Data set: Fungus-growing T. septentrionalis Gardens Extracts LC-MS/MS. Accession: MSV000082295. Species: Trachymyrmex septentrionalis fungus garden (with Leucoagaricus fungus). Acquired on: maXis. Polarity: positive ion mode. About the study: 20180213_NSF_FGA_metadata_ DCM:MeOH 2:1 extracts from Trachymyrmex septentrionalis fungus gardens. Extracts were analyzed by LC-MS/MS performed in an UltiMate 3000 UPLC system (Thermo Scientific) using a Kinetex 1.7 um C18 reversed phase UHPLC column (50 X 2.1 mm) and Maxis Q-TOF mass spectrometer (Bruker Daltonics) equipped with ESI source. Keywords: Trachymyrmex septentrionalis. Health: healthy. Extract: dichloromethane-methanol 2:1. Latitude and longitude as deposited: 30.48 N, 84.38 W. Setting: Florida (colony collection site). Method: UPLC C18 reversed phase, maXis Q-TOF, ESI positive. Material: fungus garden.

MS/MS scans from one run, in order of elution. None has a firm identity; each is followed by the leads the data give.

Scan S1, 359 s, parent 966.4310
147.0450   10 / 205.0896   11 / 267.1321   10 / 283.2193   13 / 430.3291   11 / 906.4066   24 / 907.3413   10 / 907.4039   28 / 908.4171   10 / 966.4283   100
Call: Neutral losses: C2H4O2 to 906.4066. No confident formula. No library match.

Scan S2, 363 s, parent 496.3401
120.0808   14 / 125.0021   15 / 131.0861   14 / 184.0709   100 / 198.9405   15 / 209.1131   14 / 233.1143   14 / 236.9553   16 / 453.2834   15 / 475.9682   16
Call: Ion formula probably C24H51NO7P+.

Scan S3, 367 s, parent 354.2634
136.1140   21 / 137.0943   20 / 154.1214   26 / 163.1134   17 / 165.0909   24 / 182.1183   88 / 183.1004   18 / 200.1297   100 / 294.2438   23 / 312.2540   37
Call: Likely formula C20H35NO4 ([M+H]+, ion C20H36NO4+). Confidence 0.81.
Fragment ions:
  m/z 312.2540 C18H34NO3+ (C2H2O lost)
  m/z 294.2438 C18H32NO2+ (C2H4O2 lost)
  m/z 200.1297 C10H18NO3+
  m/z 183.1004 C10H15O3+
  m/z 182.1183 C10H16NO2+
  m/z 165.0909 C10H13O2+

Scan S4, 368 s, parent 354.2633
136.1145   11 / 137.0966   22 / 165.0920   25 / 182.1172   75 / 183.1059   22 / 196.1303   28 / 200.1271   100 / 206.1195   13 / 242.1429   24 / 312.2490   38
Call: Likely formula C20H35NO4 ([M+H]+, ion C20H36NO4+). This scan alone may not settle the call. Confidence 0.71.
Fragment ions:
  m/z 200.1271 C10H18NO3+
  m/z 182.1172 C10H16NO2+
  m/z 165.0920 C10H13O2+
  m/z 137.0966 C9H13O+

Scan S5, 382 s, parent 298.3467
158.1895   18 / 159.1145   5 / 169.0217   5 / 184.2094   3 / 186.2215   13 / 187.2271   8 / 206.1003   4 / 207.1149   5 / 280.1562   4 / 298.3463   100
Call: Ion formula C20H44N+; adduct and structure open.

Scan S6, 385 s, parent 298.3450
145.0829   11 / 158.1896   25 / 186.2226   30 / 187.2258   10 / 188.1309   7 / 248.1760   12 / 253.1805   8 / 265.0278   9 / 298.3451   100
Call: Ion formula probably C20H44N+.

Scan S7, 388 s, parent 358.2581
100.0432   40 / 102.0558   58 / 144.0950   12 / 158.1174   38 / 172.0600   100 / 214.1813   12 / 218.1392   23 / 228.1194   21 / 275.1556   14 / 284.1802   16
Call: Ion formula probably C19H36NO5+. This scan alone may not settle the call. Confidence 0.79.
Fragment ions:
  m/z 218.1392 C10H20NO4+
  m/z 214.1813 C12H24NO2+
  m/z 172.0600 C7H10NO4+
  m/z 158.1174 C8H16NO2+
  m/z 102.0558 C4H8NO2+

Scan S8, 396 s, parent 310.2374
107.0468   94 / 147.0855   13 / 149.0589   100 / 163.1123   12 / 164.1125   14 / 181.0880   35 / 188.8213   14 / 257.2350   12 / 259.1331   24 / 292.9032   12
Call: Ion formula probably C18H32NO3+. Much of the strong signal is not assigned to this ion.

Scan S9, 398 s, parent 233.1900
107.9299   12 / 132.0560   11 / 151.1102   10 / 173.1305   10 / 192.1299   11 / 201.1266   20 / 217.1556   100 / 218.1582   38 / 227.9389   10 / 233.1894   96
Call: Ion formula C16H25O+; adduct and structure open. This scan alone may not settle the call. Much of the strong signal is not assigned to this ion.

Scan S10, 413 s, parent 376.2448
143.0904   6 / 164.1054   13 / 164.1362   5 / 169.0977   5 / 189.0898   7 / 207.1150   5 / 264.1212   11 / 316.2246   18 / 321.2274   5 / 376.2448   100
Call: Ion formula probably C20H35NNaO4+. This scan alone may not settle the call. Confidence 0.78.
Fragment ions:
  m/z 376.2448 C20H35NNaO4+ (precursor)
  m/z 316.2246 C18H31NNaO2+ (C2H4O2 lost)
  m/z 264.1212 C12H19NNaO4+
  m/z 164.1054 C8H15NNaO+

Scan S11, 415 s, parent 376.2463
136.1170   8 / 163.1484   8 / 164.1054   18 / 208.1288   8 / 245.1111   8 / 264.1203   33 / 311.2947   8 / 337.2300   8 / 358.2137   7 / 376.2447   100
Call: Ion formula probably C20H35NNaO4+. This scan alone may not settle the call.

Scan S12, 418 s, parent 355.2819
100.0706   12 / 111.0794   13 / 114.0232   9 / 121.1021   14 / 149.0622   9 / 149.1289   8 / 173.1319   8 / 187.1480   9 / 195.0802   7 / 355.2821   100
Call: Low-mass fragments fit 121.1021 C9H13+. No confident formula. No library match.

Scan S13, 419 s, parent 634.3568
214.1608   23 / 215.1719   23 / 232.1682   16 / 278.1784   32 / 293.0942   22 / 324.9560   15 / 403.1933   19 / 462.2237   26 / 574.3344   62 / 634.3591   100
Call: Ion formula probably C30H48N7O8+. The call may need more than this one scan. Confidence 0.55.
Fragment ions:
  m/z 634.3591 C30H48N7O8+ (precursor)
  m/z 574.3344 C28H44N7O6+ (C2H4O2 lost)
  m/z 462.2237 C23H32N3O7+
  m/z 403.1933 C15H27N6O7+
  m/z 278.1784 C19H22N2+•
  m/z 214.1608 C15H20N+

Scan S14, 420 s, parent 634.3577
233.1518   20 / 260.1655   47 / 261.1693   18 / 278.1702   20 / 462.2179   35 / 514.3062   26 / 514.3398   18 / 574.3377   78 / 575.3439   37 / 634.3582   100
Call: Neutral losses: C2H4O2 to 574.3377. No confident formula. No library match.

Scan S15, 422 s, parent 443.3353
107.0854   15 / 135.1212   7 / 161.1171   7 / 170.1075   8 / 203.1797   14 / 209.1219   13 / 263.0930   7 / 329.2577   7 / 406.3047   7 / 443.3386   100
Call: Low-mass fragments fit 107.0854 C8H11+. No confident formula. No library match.

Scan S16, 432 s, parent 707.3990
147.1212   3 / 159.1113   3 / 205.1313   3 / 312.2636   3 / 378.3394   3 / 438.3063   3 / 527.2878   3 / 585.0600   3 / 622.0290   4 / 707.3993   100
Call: Ion formula probably C36H60NaO12+. Another ion of the same compound would help confirm this.

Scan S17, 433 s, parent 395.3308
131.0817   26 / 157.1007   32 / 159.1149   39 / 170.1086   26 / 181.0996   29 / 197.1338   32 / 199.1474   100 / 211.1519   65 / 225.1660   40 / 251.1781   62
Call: Ion formula probably C28H43O+. Much of the strong signal is not assigned to this ion.

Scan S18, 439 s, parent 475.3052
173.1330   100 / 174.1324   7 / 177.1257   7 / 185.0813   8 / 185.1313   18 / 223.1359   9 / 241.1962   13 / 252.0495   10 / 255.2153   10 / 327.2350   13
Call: Ion formula probably C28H43O6+. Confidence 0.78.
Fragment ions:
  m/z 241.1962 C18H25+
  m/z 185.1313 C14H17+
  m/z 185.0813 C9H13O4+
  m/z 173.1330 C13H17+

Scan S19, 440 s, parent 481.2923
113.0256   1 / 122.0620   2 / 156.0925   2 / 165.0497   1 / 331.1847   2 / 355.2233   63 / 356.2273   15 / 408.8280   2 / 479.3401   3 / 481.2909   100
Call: Likely formula C28H42O5 ([M+Na]+, ion C28H42NaO5+). This scan alone may not settle the call. Confidence 0.78.
Fragment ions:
  m/z 481.2909 C28H42NaO5+ (precursor)
  m/z 355.2233 C21H32NaO3+
Candidates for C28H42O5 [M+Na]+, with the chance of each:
  Chaxine B, CC(C)C(C)C=CC(C)C1CCC2C(=CC(=O)OC3(C)CCC(O)CC3=O)C(=O)CCC21C 30%
  CC(C)C(C)C=CC(C)C1CCC2C(=CC(=O)OC3CCC(C)(O)C(=O)C3)C(=O)CCC21C 3%
  not listed 67%

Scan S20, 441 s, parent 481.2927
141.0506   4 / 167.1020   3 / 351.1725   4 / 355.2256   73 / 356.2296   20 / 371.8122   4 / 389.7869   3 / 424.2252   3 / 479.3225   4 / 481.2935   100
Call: Likely formula C28H42O5 ([M+Na]+, ion C28H42NaO5+). This scan alone may not settle the call. Confidence 0.78.
Candidates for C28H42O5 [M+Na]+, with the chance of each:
  Chaxine B, CC(C)C(C)C=CC(C)C1CCC2C(=CC(=O)OC3(C)CCC(O)CC3=O)C(=O)CCC21C 30%
  CC(C)C(C)C=CC(C)C1CCC2C(=CC(=O)OC3CCC(C)(O)C(=O)C3)C(=O)CCC21C 3%
  not listed 67%

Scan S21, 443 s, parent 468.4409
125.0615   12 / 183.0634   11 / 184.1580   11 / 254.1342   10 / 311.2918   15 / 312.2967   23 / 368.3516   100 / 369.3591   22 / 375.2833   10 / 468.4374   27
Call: Ion formula probably C29H58NO3+. Confidence 0.81.
Fragment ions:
  m/z 468.4374 C29H58NO3+ (precursor)
  m/z 368.3516 C23H46NO2+

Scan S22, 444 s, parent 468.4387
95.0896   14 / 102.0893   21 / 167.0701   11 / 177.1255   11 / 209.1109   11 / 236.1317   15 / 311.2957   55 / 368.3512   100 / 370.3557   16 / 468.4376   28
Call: Ion formula probably C29H58NO3+. Confidence 0.59.
Fragment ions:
  m/z 468.4376 C29H58NO3+ (precursor)
  m/z 368.3512 C23H46NO2+
  m/z 311.2957 C20H39O2+

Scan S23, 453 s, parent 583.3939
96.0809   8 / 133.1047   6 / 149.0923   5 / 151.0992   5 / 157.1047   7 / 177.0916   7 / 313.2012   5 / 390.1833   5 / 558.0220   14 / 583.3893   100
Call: Low-mass fragments fit 96.0809 C6H10N+. No confident formula. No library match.

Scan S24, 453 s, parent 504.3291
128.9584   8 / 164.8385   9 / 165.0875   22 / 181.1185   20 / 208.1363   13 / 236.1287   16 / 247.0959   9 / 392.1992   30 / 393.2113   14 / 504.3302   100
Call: Ion formula C27H47NNaO6+; adduct and structure open. This scan alone may not settle the call.

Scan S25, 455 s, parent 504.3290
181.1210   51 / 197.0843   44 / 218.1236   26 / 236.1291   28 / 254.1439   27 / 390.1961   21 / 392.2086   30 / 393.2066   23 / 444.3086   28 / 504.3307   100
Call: Likely formula C27H47NO6 ([M+Na]+, ion C27H47NNaO6+). This scan alone may not settle the call. Confidence 0.89.
Fragment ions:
  m/z 504.3307 C27H47NNaO6+ (precursor)
  m/z 444.3086 C25H43NNaO4+ (C2H4O2 lost)
  m/z 236.1291 C13H18NO3+
  m/z 197.0843 C13H11NO+•

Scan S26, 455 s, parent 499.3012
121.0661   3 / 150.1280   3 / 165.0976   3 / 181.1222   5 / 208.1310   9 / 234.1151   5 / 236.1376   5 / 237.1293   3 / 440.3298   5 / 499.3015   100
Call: Low-mass fragments fit 150.1280 C10H16N+, 121.0661 C8H9O+. No confident formula. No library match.

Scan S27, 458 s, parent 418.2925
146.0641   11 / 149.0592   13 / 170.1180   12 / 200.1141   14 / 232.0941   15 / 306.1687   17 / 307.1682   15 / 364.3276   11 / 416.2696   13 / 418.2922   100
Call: Ion formula probably C25H40NO4+. This scan alone may not settle the call.

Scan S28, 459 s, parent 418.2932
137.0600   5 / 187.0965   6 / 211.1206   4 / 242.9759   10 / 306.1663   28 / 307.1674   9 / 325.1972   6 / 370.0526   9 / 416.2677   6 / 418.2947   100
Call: Ion formula probably C25H40NO4+. This scan alone may not settle the call.

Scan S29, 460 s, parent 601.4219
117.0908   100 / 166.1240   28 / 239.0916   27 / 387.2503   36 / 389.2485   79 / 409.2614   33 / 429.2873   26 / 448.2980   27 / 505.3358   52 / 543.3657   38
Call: Low-mass fragments fit 166.1240 C10H16NO+. No confident formula. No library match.

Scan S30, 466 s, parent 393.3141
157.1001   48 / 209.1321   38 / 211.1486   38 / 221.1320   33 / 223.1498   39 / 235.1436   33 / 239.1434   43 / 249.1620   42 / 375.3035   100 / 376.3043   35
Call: Ion formula probably C28H41O+.

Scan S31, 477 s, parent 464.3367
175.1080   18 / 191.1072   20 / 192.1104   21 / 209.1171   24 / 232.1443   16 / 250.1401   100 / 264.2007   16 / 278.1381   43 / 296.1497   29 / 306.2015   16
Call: Ion formula probably C27H46NO5+. This scan alone may not settle the call. Much of the strong signal is not assigned to this ion.

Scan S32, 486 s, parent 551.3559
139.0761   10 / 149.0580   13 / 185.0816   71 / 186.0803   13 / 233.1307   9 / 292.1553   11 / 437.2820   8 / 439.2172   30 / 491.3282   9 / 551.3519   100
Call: Ion formula probably C29H52NaO8+. This scan alone may not settle the call.

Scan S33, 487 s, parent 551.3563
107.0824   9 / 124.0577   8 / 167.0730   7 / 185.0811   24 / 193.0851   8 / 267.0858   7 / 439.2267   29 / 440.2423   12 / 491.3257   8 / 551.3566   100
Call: Ion formula probably C29H52NaO8+. This scan alone may not settle the call.

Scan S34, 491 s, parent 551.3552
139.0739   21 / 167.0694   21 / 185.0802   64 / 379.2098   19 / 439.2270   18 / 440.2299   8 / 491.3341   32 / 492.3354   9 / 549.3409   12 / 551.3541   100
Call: Likely formula C29H52O8 ([M+Na]+, ion C29H52NaO8+). Confidence 0.83.
Fragment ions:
  m/z 551.3541 C29H52NaO8+ (precursor)
  m/z 491.3341 C27H48NaO6+ (C2H4O2 lost)
  m/z 379.2098 C19H32NaO6+
  m/z 185.0802 C9H13O4+
  m/z 139.0739 C6H12NaO2+
